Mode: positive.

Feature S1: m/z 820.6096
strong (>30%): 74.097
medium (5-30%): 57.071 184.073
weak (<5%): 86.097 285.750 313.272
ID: Fragments with one fitting formula: 74.097 C4H12N+, 57.071 C4H9+. No formula scored well. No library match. RT = 12.6 min

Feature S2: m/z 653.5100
strong (>30%): 106.050 [C3H8NO3+] 145.061 [C5H9N2O3+] 280.263 [C18H34NO+]
medium (5-30%): 60.045 [C2H6NO+] 83.086 [C6H11+] 95.086 [C7H11+] 97.102 [C7H13+] 116.035 [C4H6NO3+] 121.101 [C9H13+] 233.226 237.221 251.237 [C17H31O+] 308.258 395.290
ID: Tentatively CCCCCC=CCCCCCCCC(=O)OC(CCCCCCCC)CCCCCCCC(=O)NCC(=O)NC(CO)C(=O)O or a related isomer (C37H68N2O7, [M+H]+). RT = 12.7 min.
Structure candidates for C37H68N2O7 [M+H]+, most likely first: CC(C)CCCCCCCC=CCCC(=O)OC(CCCCCCCCCCCC(C)C)CC(=O)NCC(=O)NC(CO)C(=O)O (30%) | CCCCCC=CCCCCCCCC(=O)OC(CCCCCCCC)CCCCCCCC(=O)NCC(=O)NC(CO)C(=O)O (8%) | something else (62%)

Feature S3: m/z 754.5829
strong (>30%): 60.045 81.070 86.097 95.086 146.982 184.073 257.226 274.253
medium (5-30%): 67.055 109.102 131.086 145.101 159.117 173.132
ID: Fragments with one fitting formula: 159.117 C12H15+, 145.101 C11H13+, 131.086 C10H11+, 109.102 C8H13+, 95.086 C7H11+, 86.097 C5H12N+, 81.070 C6H9+, 67.055 C5H7+, 60.045 C2H6NO+. No formula scored well. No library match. RT = 12.7 min

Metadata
Source given for the study: environmental samples
Instrument: Q Exactive HF
Preparation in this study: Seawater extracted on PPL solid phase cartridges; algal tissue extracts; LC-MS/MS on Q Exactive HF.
Setting: kelp forest site 1
Material: algal tissue extract
Title: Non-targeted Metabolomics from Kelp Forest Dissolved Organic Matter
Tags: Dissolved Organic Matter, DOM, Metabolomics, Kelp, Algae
